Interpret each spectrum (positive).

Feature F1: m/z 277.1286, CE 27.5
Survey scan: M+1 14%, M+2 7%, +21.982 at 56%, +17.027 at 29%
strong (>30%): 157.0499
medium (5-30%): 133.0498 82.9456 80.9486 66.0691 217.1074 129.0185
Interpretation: Likely Triethyl citrate, CCOC(=O)CC(O)(CC(=O)OCC)C(=O)OCC (C12H20O7, [M+H]+). Confidence 0.88. Retention 1695 s.
Candidates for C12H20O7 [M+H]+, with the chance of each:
  Triethyl citrate, CCOC(=O)CC(O)(CC(=O)OCC)C(=O)OCC (0.88)
  other (0.12)
Peak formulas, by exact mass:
  129.0185 = C5H5O4+
  133.0498 = C5H9O4+
  157.0499 = C7H9O4+
  217.1074 = C10H17O5+ loss of C2H4O2

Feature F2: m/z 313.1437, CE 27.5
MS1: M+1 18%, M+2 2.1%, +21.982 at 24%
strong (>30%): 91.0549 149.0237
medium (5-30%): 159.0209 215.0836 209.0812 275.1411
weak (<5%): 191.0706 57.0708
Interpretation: [M+H]+ of C19H20O4; probably Benzyl butyl phthalate, CCCCOC(=O)c1ccccc1C(=O)OCc1ccccc1 or a near isomer. Likely class: Benzene and substituted derivatives. Confidence 0.83. Retention 1699 s.
Candidates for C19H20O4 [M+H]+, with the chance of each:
  Benzyl butyl phthalate, CCCCOC(=O)c1ccccc1C(=O)OCc1ccccc1 (0.83)
  other (0.17)
Peak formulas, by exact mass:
  57.0708 = C4H9+
  91.0549 = C7H7+
  149.0237 = C8H5O3+
  191.0706 = C11H11O3+
  209.0812 = C11H13O4+

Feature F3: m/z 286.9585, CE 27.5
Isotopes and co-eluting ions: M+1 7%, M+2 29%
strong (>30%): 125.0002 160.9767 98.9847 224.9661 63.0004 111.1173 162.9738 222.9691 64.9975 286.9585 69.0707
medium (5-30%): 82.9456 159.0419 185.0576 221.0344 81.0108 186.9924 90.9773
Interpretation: Ion formula C6H13Cl3O4P+; adduct and structure open. The selected precursor is its M+2 isotope peak. Retention 1686 s.

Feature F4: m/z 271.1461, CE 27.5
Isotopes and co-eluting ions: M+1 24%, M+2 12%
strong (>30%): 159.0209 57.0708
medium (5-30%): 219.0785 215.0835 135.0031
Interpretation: C14H24O3P+; most likely C14H23O3P as [M+H]+. No structure assigned. This scan alone may not settle the call. Confidence 0.81. Retention 1692 s.
Candidates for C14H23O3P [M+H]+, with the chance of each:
  (2,4-ditert-butylphenyl) dihydrogen phosphite, CC(C)(C)c1ccc(OP(O)O)c(C(C)(C)C)c1 (0.29)
  other (0.71)
Peak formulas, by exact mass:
  57.0708 = C4H9+
  159.0209 = C6H8O3P+
  215.0835 = C10H16O3P+ loss of C4H8

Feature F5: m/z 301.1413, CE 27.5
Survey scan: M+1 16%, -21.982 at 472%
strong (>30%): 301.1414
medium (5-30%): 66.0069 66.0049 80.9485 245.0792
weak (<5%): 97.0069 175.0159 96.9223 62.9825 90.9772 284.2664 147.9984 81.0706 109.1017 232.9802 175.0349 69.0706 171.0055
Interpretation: Ion formula probably C16H22NaO4+. This scan alone may not settle the call. Retention 1689 s.

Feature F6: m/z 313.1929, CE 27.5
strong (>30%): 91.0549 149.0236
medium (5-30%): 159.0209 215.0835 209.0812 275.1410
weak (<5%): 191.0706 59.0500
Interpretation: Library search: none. Formula candidates: C17H30O3P+ 0.26. Fragments with one fitting formula: 91.0549 C7H7+. The spectrum may be mixed. Retention 1681 s.

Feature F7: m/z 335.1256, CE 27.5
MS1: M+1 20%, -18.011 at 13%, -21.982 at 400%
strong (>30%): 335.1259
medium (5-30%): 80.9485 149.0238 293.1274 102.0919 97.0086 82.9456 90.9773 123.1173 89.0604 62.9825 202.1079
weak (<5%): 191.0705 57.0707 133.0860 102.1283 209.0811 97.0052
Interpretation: Ion formula C19H20NaO4+; adduct and structure open. Another ion of the same compound would help confirm this. Retention 1676 s.

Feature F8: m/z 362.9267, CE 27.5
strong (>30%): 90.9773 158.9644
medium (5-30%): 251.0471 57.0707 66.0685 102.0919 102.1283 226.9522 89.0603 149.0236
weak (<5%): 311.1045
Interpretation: Likely salt cluster ion: C5H5O10Na6+. Confidence 0.94. The spectrum may be mixed. Retention 1685 s.

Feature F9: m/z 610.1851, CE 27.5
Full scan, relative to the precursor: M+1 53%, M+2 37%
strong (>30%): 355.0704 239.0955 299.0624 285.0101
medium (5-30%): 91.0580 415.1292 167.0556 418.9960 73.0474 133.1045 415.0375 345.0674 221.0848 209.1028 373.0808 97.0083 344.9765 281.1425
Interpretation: Likely siloxane background ion. Confidence 0.95. Retention 1697 s.

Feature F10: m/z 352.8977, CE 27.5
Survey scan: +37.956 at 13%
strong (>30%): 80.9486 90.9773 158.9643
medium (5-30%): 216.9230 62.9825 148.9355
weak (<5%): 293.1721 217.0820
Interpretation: Likely inorganic or metal-containing ion. Confidence 0.80. Retention 1685 s.

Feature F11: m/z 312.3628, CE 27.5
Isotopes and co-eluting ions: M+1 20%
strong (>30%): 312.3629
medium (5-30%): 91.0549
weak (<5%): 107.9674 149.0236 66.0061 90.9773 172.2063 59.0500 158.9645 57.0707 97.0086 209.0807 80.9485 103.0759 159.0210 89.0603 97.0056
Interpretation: Ion formula probably C21H46N+. This spectrum alone may not be enough to confirm it. Retention 1679 s.

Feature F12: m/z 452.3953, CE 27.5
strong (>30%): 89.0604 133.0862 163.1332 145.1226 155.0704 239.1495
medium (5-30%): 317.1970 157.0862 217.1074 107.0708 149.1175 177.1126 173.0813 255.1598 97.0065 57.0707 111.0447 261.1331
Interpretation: C24H54NO6+; most likely C24H50O6 as [M+NH4]+. No structure assigned. Confidence 0.79. The spectrum may be mixed. Retention 1693 s.
Candidates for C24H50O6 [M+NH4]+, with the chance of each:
  CCCCCCCCCCCCCCOCCOCCOCCOCCOCCO (0.15)
  CCCCCCCCCCOCCOCCOCCOCCOCCOCCCC (0.09)
  other (0.76)
Peak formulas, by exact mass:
  57.0707 = C4H9+
  107.0708 = C4H11O3+
  111.0447 = C6H7O2+
  145.1226 = C8H17O2+
  149.1175 = C7H17O3+
  155.0704 = C8H11O3+
  157.0862 = C8H13O3+
  163.1332 = C8H19O3+
  173.0813 = C8H13O4+
  239.1495 = C10H23O6+

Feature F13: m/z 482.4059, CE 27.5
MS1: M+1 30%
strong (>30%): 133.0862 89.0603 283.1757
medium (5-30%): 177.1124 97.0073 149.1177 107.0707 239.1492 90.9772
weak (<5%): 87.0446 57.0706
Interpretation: C25H56NO7+; most likely C25H52O7 as [M+NH4]+. No structure assigned. Confidence 0.90. Retention 1690 s.
Candidates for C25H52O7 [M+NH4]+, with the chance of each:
  CCCCCCCCCCCCCOCCOCCOCCOCCOCCOCCO (0.27)
  CCCCCCCCCCCC(C)OCCOCCOCCOCCOCCOCCO (in silico) (0.08)
  other (0.65)
Peak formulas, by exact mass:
  57.0706 = C4H9+
  87.0446 = C4H7O2+
  107.0707 = C4H11O3+
  149.1177 = C7H17O3+
  239.1492 = C10H23O6+
  283.1757 = C12H27O7+

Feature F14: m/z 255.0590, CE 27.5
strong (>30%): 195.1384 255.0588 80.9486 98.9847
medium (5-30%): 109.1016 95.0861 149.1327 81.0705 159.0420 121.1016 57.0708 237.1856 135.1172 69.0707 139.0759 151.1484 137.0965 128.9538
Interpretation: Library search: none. No formula scored well. The spectrum may be mixed. Retention 1683 s.

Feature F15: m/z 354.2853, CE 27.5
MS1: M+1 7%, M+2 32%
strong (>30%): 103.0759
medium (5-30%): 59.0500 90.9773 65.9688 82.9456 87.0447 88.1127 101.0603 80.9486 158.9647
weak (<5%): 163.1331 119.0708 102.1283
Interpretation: Tentatively CCCCOCCOCCOCOCCOCCOCCCC (C17H36O6, [M+NH4]+). Confidence 0.60. Retention 1687 s.
Candidates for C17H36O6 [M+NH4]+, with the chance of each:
  CCCCOCCOCCOCOCCOCCOCCCC (0.60)
  other (0.40)
Peak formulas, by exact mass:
  59.0500 = C3H7O+
  87.0447 = C4H7O2+
  101.0603 = C5H9O2+
  103.0759 = C5H11O2+
  119.0708 = C5H11O3+
  163.1331 = C8H19O3+

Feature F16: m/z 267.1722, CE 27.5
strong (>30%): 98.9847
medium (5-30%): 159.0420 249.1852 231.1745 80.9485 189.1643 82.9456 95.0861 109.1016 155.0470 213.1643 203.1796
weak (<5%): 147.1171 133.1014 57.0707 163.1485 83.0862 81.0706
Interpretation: Ion formula probably C12H28O4P+. Confidence 0.54. The spectrum may be mixed. Retention 1685 s.
Candidates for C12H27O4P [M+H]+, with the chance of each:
  Tributyl phosphate, CCCCOP(=O)(OCCCC)OCCCC (0.36)
  Triisobutyl phosphate, CC(C)COP(=O)(OCC(C)C)OCC(C)C (0.04)
  other (0.60)
Peak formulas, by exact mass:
  57.0707 = C4H9+
  81.0706 = C6H9+
  83.0862 = C6H11+
  95.0861 = C7H11+
  98.9847 = H4O4P+
  109.1016 = C8H13+
  133.1014 = C10H13+
  147.1171 = C11H15+
  155.0470 = C4H12O4P+
  163.1485 = C12H19+

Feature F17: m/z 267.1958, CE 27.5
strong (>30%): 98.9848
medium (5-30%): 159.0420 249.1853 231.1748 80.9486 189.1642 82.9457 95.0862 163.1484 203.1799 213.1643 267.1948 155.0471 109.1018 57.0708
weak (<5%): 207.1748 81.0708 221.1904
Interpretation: C16H27O3+; most likely C16H26O3 as [M+H]+. No structure assigned. Some main peaks are unassigned, so the spectrum may be mixed. The spectrum may be mixed. Retention 1693 s.

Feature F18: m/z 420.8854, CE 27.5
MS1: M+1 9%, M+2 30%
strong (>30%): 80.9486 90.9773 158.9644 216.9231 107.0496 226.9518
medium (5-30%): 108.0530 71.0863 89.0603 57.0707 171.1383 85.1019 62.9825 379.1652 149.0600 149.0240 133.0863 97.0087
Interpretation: Likely inorganic or metal-containing ion. Confidence 0.80. Retention 1691 s.

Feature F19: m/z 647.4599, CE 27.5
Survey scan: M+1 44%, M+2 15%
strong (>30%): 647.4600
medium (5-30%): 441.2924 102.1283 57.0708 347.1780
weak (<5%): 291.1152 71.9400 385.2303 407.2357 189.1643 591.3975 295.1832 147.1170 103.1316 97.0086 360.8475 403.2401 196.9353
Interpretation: Tentatively Irgafos 168, CC(C)(C)c1ccc(OP(Oc2ccc(C(C)(C)C)cc2C(C)(C)C)Oc2ccc(C(C)(C)C)cc2C(C)(C)C)c(C(C)(C)C)c1 or a related isomer (C42H63O3P, [M+H]+). Likely class: Benzene and substituted derivatives. Confidence 0.53. Retention 1677 s.
Candidates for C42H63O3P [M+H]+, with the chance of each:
  Irgafos 168, CC(C)(C)c1ccc(OP(Oc2ccc(C(C)(C)C)cc2C(C)(C)C)Oc2ccc(C(C)(C)C)cc2C(C)(C)C)c(C(C)(C)C)c1 (0.43)
  tris(3,5-ditert-butylphenyl) phosphite, CC(C)(C)c1cc(OP(Oc2cc(C(C)(C)C)cc(C(C)(C)C)c2)Oc2cc(C(C)(C)C)cc(C(C)(C)C)c2)cc(C(C)(C)C)c1 (0.04)
  other (0.53)
Peak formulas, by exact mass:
  57.0708 = C4H9+
  147.1170 = C11H15+
  189.1643 = C14H21+
  291.1152 = C16H20O3P+
  347.1780 = C20H28O3P+
  403.2401 = C24H36O3P+
  591.3975 = C38H56O3P+ loss of C4H8
  647.4600 = C42H64O3P+ precursor

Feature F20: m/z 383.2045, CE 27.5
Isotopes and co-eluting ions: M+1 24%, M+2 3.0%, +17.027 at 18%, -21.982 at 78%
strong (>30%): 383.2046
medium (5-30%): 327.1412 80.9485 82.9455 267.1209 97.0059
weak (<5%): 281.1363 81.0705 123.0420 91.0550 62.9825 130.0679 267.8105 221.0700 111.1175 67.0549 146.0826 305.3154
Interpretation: Ion formula C18H32NaO7+; adduct and structure open. Retention 1687 s.

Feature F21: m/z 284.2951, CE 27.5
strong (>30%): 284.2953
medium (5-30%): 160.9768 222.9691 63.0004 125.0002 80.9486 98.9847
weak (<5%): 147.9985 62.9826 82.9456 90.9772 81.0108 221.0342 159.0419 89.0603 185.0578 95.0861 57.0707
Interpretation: Ion formula probably C18H38NO+. Possibly formed in the source. The spectrum may be mixed. Retention 1685 s.

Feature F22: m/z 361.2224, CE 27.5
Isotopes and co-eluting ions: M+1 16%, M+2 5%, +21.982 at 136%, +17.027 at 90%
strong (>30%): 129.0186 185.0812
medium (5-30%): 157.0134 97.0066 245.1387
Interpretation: Likely Tributyl citrate, CCCCOC(=O)CC(O)(CC(=O)OCCCC)C(=O)OCCCC (C18H32O7, [M+H]+). Likely class: Carboxylic acids and derivatives. Confidence 0.82. Retention 1677 s.
Candidates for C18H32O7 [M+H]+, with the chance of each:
  Tributyl citrate, CCCCOC(=O)CC(O)(CC(=O)OCCCC)C(=O)OCCCC (0.82)
  tris(2-methylpropyl) 2-hydroxypropane-1,2,3-tricarboxylate, CC(C)COC(=O)CC(O)(CC(=O)OCC(C)C)C(=O)OCC(C)C (0.05)
  other (0.13)
Peak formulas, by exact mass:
  129.0186 = C5H5O4+
  157.0134 = C6H5O5+
  185.0812 = C9H13O4+
  245.1387 = C12H21O5+ (piece *C(O)(CC(=O)OCCCC)C(=O)OCCCC)

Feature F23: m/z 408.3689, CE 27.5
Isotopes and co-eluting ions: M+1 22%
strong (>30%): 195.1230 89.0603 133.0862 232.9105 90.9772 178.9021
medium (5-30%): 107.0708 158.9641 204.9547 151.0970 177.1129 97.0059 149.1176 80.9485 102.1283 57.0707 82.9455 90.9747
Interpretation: Ion formula probably C22H50NO5+. Confidence 0.60. Retention 1675 s.
Candidates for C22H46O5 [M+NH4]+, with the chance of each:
  2-[2-[2-(2-tetradecoxyethoxy)ethoxy]ethoxy]ethanol, CCCCCCCCCCCCCCOCCOCCOCCOCCO (0.43)
  other (0.57)
Peak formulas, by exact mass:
  57.0707 = C4H9+
  107.0708 = C4H11O3+
  149.1176 = C7H17O3+
  151.0970 = C6H15O4+
  195.1230 = C8H19O5+

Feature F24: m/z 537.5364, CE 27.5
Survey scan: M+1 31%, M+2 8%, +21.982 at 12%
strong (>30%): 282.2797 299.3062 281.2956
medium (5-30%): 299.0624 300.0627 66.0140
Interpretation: C34H69N2O2+; most likely C34H68N2O2 as [M+H]+. No structure assigned. This spectrum alone may not be enough to confirm it. Confidence 0.70. Retention 1679 s.
Candidates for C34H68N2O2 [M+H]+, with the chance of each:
  N-[2-(hexadecanoylamino)ethyl]hexadecanamide, CCCCCCCCCCCCCCCC(=O)NCCNC(=O)CCCCCCCCCCCCCCC (0.48)
  other (0.52)
Peak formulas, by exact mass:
  281.2956 = C18H37N2+
  282.2797 = C18H36NO+
  299.3062 = C18H39N2O+

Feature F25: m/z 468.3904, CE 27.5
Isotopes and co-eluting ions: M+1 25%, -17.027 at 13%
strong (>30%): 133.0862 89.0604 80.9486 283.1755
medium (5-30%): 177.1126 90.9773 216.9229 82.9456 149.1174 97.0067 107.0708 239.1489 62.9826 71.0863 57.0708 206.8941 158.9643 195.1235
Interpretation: C24H54NO7+; most likely C24H50O7 as [M+NH4]+. No structure assigned. Confidence 0.81. Retention 1696 s.
Candidates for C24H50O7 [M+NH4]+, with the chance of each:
  Hexaethylene glycol monododecyl ether, CCCCCCCCCCCCOCCOCCOCCOCCOCCOCCO (0.29)
  other (0.71)
Peak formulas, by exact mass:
  57.0708 = C4H9+
  71.0863 = C5H11+
  107.0708 = C4H11O3+
  149.1174 = C7H17O3+
  195.1235 = C8H19O5+
  239.1489 = C10H23O6+
  283.1755 = C12H27O7+

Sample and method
Species: Homo sapiens
Mass spectrometer: Thermo Q Exactive Orbitrap
Sample: time: day 6; method: hexane phase; reversed phase C18; positive mode; treatment: adipogenic differentiation cocktail; strain: TERT-hWA; extract: hexane phase; material: Adipocyte spheroids
Study: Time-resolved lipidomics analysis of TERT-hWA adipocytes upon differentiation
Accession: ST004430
